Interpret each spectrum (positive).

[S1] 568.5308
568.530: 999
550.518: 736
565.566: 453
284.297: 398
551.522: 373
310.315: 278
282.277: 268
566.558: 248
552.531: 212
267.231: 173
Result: Tentatively the lipid Cer 35:1;O3 (C35H69NO4, [M+H]+). Elutes at 572 s.

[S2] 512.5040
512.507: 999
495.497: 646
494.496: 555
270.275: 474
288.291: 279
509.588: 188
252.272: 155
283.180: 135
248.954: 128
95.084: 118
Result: Formula: undetermined. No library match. Elutes at 567 s.

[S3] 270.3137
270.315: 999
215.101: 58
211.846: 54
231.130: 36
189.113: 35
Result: Tentative composition C18H40N+. A better scan would help confirm this. Elutes at 570 s.

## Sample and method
Organism or sample type: Homo sapiens
Acquired on: maXis impact HD
Run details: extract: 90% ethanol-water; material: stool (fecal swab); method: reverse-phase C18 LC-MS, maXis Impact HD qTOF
Study: American Gut Phase 1 - Metabolomics
